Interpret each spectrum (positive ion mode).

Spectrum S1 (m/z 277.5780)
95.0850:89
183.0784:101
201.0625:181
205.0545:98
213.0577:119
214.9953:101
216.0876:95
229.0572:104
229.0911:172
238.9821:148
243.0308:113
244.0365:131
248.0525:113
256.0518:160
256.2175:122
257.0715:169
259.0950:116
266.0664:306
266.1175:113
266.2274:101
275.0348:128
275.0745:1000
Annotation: Unknown. tR 71 s.

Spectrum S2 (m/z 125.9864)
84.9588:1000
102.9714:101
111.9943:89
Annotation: Likely calcium adduct ion: CaC3H4NO2+. Confidence 0.85. tR 72 s.

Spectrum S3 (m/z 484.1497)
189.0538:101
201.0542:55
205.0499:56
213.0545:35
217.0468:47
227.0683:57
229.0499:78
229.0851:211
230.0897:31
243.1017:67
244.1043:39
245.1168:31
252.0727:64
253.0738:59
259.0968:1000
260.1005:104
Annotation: Ranked ion formulas (unconfirmed): C27H22N3O6+ (score 0.12, explains 94%). tR 76 s.

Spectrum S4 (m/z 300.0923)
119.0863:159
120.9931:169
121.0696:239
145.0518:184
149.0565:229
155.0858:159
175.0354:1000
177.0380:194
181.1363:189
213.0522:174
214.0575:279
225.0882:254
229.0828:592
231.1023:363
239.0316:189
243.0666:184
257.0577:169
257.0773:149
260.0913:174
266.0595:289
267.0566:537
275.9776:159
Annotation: Unknown. tR 79 s.

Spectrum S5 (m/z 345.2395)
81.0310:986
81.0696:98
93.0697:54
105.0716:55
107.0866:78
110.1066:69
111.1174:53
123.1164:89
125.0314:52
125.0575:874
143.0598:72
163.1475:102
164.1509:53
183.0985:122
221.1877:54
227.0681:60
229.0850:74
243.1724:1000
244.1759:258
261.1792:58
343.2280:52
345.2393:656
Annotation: C20H34NaO3+; most likely C20H34O3 as [M+Na]+. No structure assigned. Confidence 0.82. tR 86 s.
Annotated peaks: m/z 345.2393 precursor | m/z 243.1724 C15H24NaO+ | m/z 221.1877 C13H26NaO+ | m/z 183.0985 C8H16NaO3+ | m/z 163.1475 C12H19+ | m/z 125.0575 C5H10NaO2+ | m/z 123.1164 C9H15+ | m/z 111.1174 C8H15+ | m/z 93.0697 C7H9+ | m/z 81.0696 C6H9+ | m/z 81.0310 C3H6NaO+
Structure candidates for C20H34O3 [M+Na]+, most likely first: 0.11 CC(C)CC(=O)OC1CC2(C)OC(C)(C)C1CC1C(C)CCC12 | 0.05 CC1=CCC2(C)CCC(O)(C(C)C)C2C(OC(=O)CC(C)C)C1 | 0.04 CCC(C)C(=O)OC(C)(C)C12CC3CC(C1)C(C(C)(C)O)(C3)C2 | 0.80 none of these

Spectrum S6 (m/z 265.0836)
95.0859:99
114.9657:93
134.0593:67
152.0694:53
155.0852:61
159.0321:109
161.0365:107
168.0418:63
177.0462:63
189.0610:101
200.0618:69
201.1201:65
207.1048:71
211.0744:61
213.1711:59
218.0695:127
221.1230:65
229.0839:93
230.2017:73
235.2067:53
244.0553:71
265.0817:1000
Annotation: Ion formula probably C15H14NaO3+. tR 87 s.

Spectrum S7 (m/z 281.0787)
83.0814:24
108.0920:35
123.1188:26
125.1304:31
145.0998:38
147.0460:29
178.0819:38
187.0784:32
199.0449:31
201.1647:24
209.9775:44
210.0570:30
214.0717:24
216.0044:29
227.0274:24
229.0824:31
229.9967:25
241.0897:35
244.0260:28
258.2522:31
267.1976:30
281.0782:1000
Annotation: Ion formula probably C15H14NaO4+. A better scan would help confirm this. tR 89 s.

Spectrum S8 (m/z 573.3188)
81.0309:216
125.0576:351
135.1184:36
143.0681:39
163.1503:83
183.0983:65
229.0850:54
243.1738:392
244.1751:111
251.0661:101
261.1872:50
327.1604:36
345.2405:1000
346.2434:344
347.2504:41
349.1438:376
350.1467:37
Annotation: Ion formula probably C34H46NaO6+. Confidence 0.57. tR 90 s.
Annotated peaks: m/z 349.1438 C22H21O4+ | m/z 243.1738 C17H23O+ | m/z 229.0850 C14H13O3+ | m/z 183.0983 C8H16NaO3+ | m/z 125.0576 C5H10NaO2+ | m/z 81.0309 C3H6NaO+

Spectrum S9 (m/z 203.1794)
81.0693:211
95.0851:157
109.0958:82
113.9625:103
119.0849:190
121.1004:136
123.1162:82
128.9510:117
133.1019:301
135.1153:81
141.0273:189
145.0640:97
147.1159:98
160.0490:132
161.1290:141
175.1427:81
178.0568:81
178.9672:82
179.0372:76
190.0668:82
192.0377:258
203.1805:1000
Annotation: Composition C15H23+; not identified further. tR 90 s.

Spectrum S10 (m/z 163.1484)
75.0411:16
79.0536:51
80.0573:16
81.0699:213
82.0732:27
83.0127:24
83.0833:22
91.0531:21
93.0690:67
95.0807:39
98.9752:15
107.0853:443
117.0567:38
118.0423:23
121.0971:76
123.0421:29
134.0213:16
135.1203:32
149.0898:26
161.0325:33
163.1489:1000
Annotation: Composition C12H19+; not identified further. A better scan would help confirm this. Confidence 0.98. tR 91 s.
Annotated peaks: m/z 163.1489 precursor | m/z 107.0853 C8H11+ (C4H8 lost) | m/z 93.0690 C7H9+ (C5H10 lost) | m/z 81.0699 C6H9+ (C6H10 lost) | m/z 79.0536 C6H7+ (C6H12 lost)

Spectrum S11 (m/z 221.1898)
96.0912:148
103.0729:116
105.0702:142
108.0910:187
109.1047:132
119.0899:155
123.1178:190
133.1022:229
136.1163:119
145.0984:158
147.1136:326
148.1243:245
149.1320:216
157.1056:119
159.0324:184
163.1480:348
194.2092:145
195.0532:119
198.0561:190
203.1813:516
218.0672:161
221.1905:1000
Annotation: Composition C15H25O+; not identified further. tR 94 s.

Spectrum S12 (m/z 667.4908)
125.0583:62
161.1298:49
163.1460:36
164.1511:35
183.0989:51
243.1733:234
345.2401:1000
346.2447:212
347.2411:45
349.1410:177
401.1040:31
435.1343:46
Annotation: Ion formula probably C40H68NaO6+. Confidence 0.57. tR 95 s.
Annotated peaks: m/z 347.2411 C18H35O6+ | m/z 345.2401 C20H34NaO3+ | m/z 243.1733 C17H23O+ | m/z 183.0989 C8H16NaO3+

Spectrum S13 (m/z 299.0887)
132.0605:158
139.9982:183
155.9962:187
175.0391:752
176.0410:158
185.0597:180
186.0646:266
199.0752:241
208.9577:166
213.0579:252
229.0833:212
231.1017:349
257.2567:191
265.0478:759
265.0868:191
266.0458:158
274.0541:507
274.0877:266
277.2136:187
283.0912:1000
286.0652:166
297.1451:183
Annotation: Ion formula probably C15H16NaO5+. A better scan would help confirm this. Much of the strong signal is not assigned to this ion. tR 97 s.

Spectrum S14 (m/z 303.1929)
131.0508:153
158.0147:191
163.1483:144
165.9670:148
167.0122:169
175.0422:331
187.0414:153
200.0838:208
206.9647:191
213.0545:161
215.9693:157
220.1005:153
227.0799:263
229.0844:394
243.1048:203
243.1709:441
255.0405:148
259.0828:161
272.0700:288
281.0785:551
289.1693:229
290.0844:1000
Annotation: Losses from the precursor: C2H4O2 to 243.1709. Fragments with one fitting formula: 163.1483 C12H19+. tR 99 s.

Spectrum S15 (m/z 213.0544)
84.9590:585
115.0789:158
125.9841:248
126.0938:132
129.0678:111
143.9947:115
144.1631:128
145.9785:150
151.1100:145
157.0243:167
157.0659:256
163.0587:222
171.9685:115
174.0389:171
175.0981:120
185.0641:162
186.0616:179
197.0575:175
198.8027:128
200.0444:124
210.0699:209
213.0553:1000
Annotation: Ion formula probably C13H9O3+. Possibly formed in the source. Much of the strong signal is not assigned to this ion. tR 100 s.

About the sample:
Mass spectrometer: maXis 4G
Sample metadata: run type: blank; method: maXis 4G LC-MS
Project: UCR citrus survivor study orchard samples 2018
